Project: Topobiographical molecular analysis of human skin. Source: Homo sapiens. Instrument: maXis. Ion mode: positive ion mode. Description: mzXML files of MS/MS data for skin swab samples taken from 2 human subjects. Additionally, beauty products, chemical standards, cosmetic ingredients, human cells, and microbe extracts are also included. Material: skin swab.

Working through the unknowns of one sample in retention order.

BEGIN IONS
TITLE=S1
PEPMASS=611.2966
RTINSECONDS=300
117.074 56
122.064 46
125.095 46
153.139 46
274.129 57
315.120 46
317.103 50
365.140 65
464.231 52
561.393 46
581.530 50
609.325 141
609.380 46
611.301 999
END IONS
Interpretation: The ion is C29H48NaO12+. This ion alone may not settle the call.

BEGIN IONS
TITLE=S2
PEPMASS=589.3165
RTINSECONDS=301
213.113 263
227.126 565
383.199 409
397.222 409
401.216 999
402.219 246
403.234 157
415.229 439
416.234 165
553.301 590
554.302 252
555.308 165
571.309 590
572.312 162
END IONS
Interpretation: Ion formula probably C29H49O12+.
Fragment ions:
- 571.309 = C29H47O11+ (H2O lost)
- 553.301 = C29H45O10+ (2 H2O lost)
- 415.229 = C21H35O8+ (C8H14O4 lost)
- 403.234 = C20H35O8+ (C9H14O4 lost)
- 401.216 = C20H33O8+ (C9H16O4 lost)
- 397.222 = C21H33O7+ (C8H16O5 lost)
- 227.126 = C12H19O4+
- 213.113 = C11H17O4+

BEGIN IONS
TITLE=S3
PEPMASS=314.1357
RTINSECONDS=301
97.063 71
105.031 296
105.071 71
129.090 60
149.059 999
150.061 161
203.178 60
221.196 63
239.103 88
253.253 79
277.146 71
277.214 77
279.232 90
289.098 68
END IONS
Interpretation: Ion formula probably C18H20NO4+. A better scan would help confirm this.
Fragment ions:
- 239.103 = C16H15O2+ (C2H5NO2 lost)
- 149.059 = C9H9O2+ (C9H11NO2 lost)
- 129.090 = C7H13O2+ (C11H7NO2 lost)
- 105.071 = C8H9+
- 105.031 = C7H5O+
- 97.063 = C6H9O+

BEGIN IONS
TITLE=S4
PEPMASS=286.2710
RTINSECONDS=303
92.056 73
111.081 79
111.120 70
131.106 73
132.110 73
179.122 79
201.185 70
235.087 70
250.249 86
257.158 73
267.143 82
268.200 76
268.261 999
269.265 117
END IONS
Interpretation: Likely formula C17H35NO2 ([M+H]+, ion C17H36NO2+). A better scan would help confirm this.
Fragment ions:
- 268.261 = C17H34NO+ (H2O lost)
- 250.249 = C17H32N+ (2 H2O lost)
- 201.185 = C12H25O2+ (C5H11N lost)
- 131.106 = C7H15O2+ (C10H21N lost)
- 111.081 = C7H11O+ (C10H25NO lost)

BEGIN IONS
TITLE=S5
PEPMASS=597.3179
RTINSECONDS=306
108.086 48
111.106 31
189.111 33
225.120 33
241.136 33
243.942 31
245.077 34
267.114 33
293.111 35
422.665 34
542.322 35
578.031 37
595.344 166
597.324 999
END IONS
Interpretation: The ion is C29H50NaO11+. This ion alone may not settle the call.

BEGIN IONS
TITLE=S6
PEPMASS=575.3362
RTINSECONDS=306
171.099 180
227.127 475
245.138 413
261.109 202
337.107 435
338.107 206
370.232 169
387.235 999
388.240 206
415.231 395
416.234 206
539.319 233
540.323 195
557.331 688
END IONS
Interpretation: Ion formula probably C29H51O11+. A better scan would help confirm this.
Fragment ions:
- 557.331 = C29H49O10+ (H2O lost)
- 539.319 = C29H47O9+ (2 H2O lost)
- 415.231 = C21H35O8+ (C8H16O3 lost)
- 387.235 = C20H35O7+ (C9H16O4 lost)
- 261.109 = C15H17O4+
- 245.138 = C12H21O5+
- 227.127 = C12H19O4+
- 171.099 = C9H15O3+

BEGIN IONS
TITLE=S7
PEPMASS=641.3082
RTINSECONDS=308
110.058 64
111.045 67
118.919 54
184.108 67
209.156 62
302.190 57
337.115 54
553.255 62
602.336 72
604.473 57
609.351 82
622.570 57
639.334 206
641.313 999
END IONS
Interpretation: Ion formula probably C30H50NaO13+. This ion alone may not settle the call.

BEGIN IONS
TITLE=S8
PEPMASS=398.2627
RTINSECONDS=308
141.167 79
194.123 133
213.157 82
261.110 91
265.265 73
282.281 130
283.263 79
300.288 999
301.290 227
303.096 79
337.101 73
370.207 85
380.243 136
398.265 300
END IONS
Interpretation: Probably SPBP 18:0;O3, C18H40NO6P, as [M+H]+.
Fragment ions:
- 398.265 = C18H41NO6P+ (precursor)
- 300.288 = C18H38NO2+ (H3PO4 lost)
